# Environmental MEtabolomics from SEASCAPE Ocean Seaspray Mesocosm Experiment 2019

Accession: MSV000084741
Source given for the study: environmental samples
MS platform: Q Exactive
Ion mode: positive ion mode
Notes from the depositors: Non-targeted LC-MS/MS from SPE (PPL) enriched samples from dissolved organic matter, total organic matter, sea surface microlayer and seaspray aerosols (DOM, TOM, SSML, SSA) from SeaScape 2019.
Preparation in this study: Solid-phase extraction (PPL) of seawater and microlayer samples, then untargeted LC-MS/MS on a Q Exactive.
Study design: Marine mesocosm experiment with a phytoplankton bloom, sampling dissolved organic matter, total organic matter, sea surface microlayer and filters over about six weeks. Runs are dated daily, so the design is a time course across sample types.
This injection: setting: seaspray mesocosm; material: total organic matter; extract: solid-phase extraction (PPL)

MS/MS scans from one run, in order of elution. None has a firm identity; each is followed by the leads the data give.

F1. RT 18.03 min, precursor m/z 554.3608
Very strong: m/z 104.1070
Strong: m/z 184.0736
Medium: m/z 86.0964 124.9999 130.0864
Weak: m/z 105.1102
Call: Tentative composition C30H53NO6P+. Likely class: Glycerophospholipids.
Peaks:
  184.0736 = C5H15NO4P+
  130.0864 = C6H12NO2+
  124.9999 = C2H6O4P+
  104.1070 = C5H14NO+
  86.0964 = C5H12N+

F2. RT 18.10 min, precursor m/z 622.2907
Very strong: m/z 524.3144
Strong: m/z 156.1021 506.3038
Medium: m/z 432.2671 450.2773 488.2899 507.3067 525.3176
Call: Precursor loses H3PO4 to 524.3144. Low-mass fragments fit 156.1021 C8H14NO2+.

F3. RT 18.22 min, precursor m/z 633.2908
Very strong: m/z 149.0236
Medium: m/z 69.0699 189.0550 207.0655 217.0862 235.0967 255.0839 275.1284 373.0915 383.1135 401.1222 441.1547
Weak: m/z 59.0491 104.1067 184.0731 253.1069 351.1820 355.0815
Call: Tentative composition C33H45O12+.
Peaks:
  441.1547 = C24H25O8+
  401.1222 = C21H21O8+
  383.1135 = C21H19O7+
  373.0915 = C19H17O8+
  355.0815 = C19H15O7+
  275.1284 = C16H19O4+
  253.1069 = C13H17O5+
  235.0967 = C13H15O4+
  217.0862 = C13H13O3+
  207.0655 = C11H11O4+
  189.0550 = C11H9O3+
  149.0236 = C8H5O3+
  69.0699 = C5H9+
  59.0491 = C3H7O+

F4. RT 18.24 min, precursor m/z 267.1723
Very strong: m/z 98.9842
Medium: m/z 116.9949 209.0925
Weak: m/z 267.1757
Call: [M+H]+ of C12H27O4P; best candidate, uncertain: Tributyl phosphate, CCCCOP(=O)(OCCCC)OCCCC. Likely class: Organic phosphoric acids and derivatives.
Chance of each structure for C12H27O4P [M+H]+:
  Tributyl phosphate, CCCCOP(=O)(OCCCC)OCCCC, p=0.62
  Triisobutyl phosphate, CC(C)COP(=O)(OCC(C)C)OCC(C)C, p=0.04
  other, p=0.34
Peaks:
  98.9842 = H4O4P+

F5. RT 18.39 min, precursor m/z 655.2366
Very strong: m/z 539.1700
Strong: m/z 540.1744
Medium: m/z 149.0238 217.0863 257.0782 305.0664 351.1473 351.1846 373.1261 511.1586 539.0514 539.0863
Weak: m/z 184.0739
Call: Tentative composition C32H40NaO13+. A better scan would help confirm this.

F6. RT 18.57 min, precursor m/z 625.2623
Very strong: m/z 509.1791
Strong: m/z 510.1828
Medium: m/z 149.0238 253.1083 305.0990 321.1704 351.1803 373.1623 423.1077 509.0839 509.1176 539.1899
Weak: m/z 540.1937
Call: Likely formula C32H42O11 ([M+Na]+, ion C32H42NaO11+).
Peaks:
  509.1791 = C26H30NaO9+
  373.1623 = C19H26NaO6+
  351.1803 = C19H27O6+
  321.1704 = C18H25O5+
  305.0990 = C14H18NaO6+
  149.0238 = C8H5O3+

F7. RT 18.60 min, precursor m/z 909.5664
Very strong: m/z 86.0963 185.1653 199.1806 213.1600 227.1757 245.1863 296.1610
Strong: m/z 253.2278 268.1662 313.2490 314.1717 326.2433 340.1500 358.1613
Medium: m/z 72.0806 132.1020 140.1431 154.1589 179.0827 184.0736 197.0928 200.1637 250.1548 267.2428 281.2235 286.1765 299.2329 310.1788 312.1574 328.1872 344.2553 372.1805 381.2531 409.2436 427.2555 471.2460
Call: Low-mass fragments fit 154.1589 C10H20N+, 140.1431 C9H18N+, 132.1020 C6H14NO2+, 86.0963 C5H12N+, 72.0806 C4H10N+.

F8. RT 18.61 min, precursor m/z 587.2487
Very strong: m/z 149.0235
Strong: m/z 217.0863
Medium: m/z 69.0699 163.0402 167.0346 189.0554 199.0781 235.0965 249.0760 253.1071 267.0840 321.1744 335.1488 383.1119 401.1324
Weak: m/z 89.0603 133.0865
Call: Tentative composition C31H39O11+.
Peaks:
  383.1119 = C21H19O7+
  335.1488 = C18H23O6+
  253.1071 = C13H17O5+
  249.0760 = C13H13O5+
  235.0965 = C13H15O4+
  217.0863 = C13H13O3+
  189.0554 = C11H9O3+
  167.0346 = C8H7O4+
  149.0235 = C8H5O3+
  133.0865 = C6H13O3+
  89.0603 = C4H9O2+
  69.0699 = C5H9+

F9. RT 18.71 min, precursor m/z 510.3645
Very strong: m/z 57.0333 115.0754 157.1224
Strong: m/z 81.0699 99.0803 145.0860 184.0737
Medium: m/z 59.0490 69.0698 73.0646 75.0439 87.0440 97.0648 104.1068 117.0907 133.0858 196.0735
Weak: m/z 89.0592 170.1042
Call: Candidate ion formulas, none certain: C25H52NO9+ (score 0.81, explains 98%). If C25H52NO9+: main product ions: 157.1224 C9H17O2+, 145.0860 C7H13O3+, 133.0858 C6H13O3+, 117.0907 C6H13O2+, 115.0754 C6H11O2+, 99.0803 C6H11O+, 97.0648 C6H9O+, 89.0592 C4H9O2+, 87.0440 C4H7O2+, 81.0699 C6H9+, 75.0439 C3H7O2+, 73.0646 C4H9O+, 69.0698 C5H9+, 59.0490 C3H7O+, 57.0333 C3H5O+.

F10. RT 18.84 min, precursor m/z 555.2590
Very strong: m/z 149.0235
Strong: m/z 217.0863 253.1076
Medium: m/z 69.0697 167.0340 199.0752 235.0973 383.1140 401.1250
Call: Candidate ion formulas, none certain: C31H39O9+ (score 0.89, explains 91%). If C31H39O9+: fragments: 383.1140 C21H19O7+, 253.1076 C13H17O5+, 235.0973 C13H15O4+, 217.0863 C13H13O3+, 199.0752 C13H11O2+, 167.0340 C8H7O4+, 149.0235 C8H5O3+, 69.0697 C5H9+.

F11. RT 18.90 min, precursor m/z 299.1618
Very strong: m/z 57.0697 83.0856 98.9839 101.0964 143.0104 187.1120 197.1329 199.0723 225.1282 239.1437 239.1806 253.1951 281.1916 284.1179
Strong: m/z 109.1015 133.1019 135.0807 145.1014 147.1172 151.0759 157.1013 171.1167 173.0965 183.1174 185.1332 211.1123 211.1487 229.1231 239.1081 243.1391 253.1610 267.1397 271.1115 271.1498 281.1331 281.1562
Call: Tentative composition C12H28O6P+. A better scan would help confirm this.

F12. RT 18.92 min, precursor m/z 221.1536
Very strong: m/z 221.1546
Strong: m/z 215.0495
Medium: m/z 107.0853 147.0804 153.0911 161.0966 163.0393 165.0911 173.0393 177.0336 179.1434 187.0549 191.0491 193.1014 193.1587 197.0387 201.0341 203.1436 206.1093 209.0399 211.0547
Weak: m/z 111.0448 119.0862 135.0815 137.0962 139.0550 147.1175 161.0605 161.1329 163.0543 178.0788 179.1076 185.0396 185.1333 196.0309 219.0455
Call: Composition C14H21O2+; not identified further. A better scan would help confirm this.

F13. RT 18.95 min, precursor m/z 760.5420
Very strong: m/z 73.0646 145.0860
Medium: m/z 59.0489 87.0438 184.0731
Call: Low-mass fragments fit 145.0860 C7H13O3+, 87.0438 C4H7O2+, 73.0646 C4H9O+, 59.0489 C3H7O+.

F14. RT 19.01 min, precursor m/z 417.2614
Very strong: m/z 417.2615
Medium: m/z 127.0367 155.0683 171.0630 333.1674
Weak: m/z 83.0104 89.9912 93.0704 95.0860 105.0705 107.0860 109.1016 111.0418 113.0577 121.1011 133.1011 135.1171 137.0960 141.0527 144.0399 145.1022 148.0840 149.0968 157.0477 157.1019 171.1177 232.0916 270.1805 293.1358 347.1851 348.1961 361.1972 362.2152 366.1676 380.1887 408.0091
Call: Tentative composition C23H38NaO5+.
Peaks:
  417.2615 = C23H38NaO5+ precursor
  333.1674 = C17H26NaO5+ (C6H12 lost)
  293.1358 = C14H22NaO5+
  171.1177 = C13H15+
  171.0630 = C6H12NaO4+
  157.1019 = C12H13+
  157.0477 = C5H10NaO4+
  155.0683 = C6H12NaO3+
  149.0968 = C10H13O+
  141.0527 = C5H10NaO3+
  137.0960 = C9H13O+
  135.1171 = C10H15+
  133.1011 = C10H13+
  127.0367 = C4H8NaO3+
  121.1011 = C9H13+
  113.0577 = C4H10NaO2+
  111.0418 = C4H8NaO2+
  109.1016 = C8H13+
  107.0860 = C8H11+
  105.0705 = C8H9+
  95.0860 = C7H11+
  93.0704 = C7H9+
  83.0104 = C2H4NaO2+

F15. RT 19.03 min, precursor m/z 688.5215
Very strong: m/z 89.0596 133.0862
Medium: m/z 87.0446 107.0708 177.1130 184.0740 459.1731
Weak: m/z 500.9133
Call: Likely formula C34H70O12 ([M+NH4]+, ion C34H74NO12+). Likely class: Organooxygen compounds.
Chance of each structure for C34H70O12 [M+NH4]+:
  CCCCCCCCCCCCOCCOCCOCCOCCOCCOCCOCCOCCOCCOCCOCCO, p=0.36
  CCCCCCCCCCC(C)OCCOCCOCCOCCOCCOCCOCCOCCOCCOCCOCCO (in silico), p=0.04
  other, p=0.60
Peaks:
  177.1130 = C8H17O4+
  133.0862 = C6H13O3+
  107.0708 = C4H11O3+
  89.0596 = C4H9O2+
  87.0446 = C4H7O2+

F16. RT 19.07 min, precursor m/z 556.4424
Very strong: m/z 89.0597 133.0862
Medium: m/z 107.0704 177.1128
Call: Tentatively Octaethylene glycol monododecyl ether, CCCCCCCCCCCCOCCOCCOCCOCCOCCOCCOCCOCCO or a related isomer (C28H58O9, [M+NH4]+). Likely class: Organooxygen compounds.
Chance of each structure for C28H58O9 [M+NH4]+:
  Octaethylene glycol monododecyl ether, CCCCCCCCCCCCOCCOCCOCCOCCOCCOCCOCCOCCO, p=0.56
  other, p=0.44
Peaks:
  177.1128 = C8H17O4+
  133.0862 = C6H13O3+
  107.0704 = C4H11O3+
  89.0597 = C4H9O2+
